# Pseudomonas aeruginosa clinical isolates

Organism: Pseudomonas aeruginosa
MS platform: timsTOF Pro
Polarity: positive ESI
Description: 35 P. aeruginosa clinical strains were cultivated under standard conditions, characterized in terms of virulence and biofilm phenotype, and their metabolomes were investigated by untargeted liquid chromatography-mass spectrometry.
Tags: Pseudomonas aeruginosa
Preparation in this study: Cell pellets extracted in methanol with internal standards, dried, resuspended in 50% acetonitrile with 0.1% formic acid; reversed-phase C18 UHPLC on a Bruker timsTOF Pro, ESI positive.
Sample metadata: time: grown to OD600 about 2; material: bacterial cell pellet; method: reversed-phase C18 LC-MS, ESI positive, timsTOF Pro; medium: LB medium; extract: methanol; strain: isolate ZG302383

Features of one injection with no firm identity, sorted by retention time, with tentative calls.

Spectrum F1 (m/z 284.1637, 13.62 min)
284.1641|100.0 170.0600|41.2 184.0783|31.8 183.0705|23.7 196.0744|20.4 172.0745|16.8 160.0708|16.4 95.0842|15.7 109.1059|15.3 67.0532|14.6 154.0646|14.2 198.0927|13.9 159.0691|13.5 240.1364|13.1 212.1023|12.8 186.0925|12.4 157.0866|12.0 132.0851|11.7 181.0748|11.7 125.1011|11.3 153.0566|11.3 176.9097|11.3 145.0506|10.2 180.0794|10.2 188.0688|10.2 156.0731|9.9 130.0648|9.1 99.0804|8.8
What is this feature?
Ion formula C18H22NO2+; adduct and structure open.

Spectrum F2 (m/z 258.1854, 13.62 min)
172.0756|100.0 [C11H10NO+ (loss of C6H14)] 258.1861|36.5 [precursor] 105.0358|8.0 107.0892|6.0 172.0236|5.7 70.0620|4.9 208.9273|4.8 120.0474|4.6 145.0516|4.6 116.0526|4.5 146.0635|4.5 173.1544|4.5 132.1007|4.4 196.0749|4.3 186.0889|4.0 160.0705|3.6 95.0487|3.5 171.0757|3.3 173.0805|3.3 119.0605|3.2 101.9478|2.9 146.0553|2.5 153.1268|2.4 159.0675|2.3 122.0265|2.1
What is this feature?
Likely formula C17H23NO ([M+H]+, ion C17H24NO+). A better scan would help confirm this.

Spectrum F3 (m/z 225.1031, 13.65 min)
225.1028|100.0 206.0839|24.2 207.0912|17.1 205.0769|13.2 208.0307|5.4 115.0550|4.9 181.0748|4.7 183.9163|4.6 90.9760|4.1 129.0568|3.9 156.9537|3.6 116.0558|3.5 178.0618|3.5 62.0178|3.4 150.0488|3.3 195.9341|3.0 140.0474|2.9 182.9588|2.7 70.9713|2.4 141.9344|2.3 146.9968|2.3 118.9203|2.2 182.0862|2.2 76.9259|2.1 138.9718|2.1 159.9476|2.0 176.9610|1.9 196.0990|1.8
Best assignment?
Ion formula C14H13N2O+; adduct and structure open. A better scan would help confirm this.

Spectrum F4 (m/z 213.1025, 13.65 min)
213.1027|100.0 [precursor] 169.0760|69.5 [C11H9N2+ (loss of C2H4O)] 198.0782|48.1 [C12H10N2O+•] 115.0538|20.7 [C9H7+ (loss of C4H6N2O)] 127.0778|19.0 171.0867|19.0 115.0082|18.3 85.0381|15.3 117.0710|14.6 [C9H9+ (loss of C4H4N2O)] 170.0851|14.6 [C11H10N2+•] 154.9998|14.2 145.0712|13.2 67.0565|12.9 114.0910|12.5 70.0633|11.5 118.0533|11.5 [C7H6N2+•] 103.0391|11.2 118.0684|10.8 102.0489|9.2 144.0801|9.2 [C10H10N+ (loss of C3H3NO)] 143.0585|8.5 127.0241|7.5 170.0078|5.1
Annotation?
Likely formula C13H12N2O ([M+H]+, ion C13H13N2O+).
Chance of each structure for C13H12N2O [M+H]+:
  39% Harmine, COc1ccc2c(c1)[nH]c1c(C)nccc12
  11% 6-Methoxyharman, COc1ccc2[nH]c3c(C)nccc3c2c1
  50% not listed

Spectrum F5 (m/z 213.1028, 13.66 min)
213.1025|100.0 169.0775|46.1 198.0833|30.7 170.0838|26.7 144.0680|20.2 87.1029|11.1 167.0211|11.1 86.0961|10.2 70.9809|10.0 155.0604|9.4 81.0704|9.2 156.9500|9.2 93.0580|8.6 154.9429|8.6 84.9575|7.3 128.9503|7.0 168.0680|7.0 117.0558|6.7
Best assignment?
Likely formula C13H12N2O ([M+H]+, ion C13H13N2O+).

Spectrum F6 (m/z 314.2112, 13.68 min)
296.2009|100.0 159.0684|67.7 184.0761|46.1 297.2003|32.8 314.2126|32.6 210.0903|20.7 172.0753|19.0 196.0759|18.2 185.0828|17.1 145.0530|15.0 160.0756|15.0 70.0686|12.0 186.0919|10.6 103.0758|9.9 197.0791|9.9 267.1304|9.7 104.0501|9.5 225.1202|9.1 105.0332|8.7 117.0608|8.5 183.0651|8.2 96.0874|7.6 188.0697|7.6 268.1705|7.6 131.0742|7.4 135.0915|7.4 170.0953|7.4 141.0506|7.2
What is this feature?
Losses from the precursor: H2O to 296.2009. Candidate ion formulas, none certain: C20H28NO2+, score 0.95. Top candidate: [M+H]+ of C20H27NO2. Assuming C20H28NO2+: assigned ions: 296.2009 C20H26NO+, 268.1705 C18H22NO+, 186.0919 C12H12NO+, 184.0761 C12H10NO+, 172.0753 C11H10NO+, 160.0756 C10H10NO+, 105.0332 C7H5O+, 104.0501 C7H6N+, 103.0758 C5H11O2+. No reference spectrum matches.

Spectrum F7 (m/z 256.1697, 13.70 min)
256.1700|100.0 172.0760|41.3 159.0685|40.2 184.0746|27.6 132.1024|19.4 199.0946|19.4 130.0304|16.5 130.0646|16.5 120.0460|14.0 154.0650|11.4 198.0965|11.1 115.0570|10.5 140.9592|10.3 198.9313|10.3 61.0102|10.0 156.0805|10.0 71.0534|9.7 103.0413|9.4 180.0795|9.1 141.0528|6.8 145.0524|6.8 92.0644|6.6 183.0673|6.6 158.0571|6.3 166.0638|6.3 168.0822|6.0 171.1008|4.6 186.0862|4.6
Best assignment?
By mass alone: 156.0805 C11H10N+, 130.0646 C9H8N+. No confident formula. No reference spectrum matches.

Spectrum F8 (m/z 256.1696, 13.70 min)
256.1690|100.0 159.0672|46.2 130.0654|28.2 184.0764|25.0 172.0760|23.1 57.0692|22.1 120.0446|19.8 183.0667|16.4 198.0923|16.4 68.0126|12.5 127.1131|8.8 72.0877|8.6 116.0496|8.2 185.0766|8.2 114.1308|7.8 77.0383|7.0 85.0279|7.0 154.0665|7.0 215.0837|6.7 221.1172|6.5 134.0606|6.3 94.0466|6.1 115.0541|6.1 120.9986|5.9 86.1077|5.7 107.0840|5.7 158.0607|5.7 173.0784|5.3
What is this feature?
By mass alone: 130.0654 C9H8N+, 116.0496 C8H6N+, 115.0541 C9H7+, 77.0383 C6H5+, 68.0126 C3H2NO+, 57.0692 C4H9+. No confident formula. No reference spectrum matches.
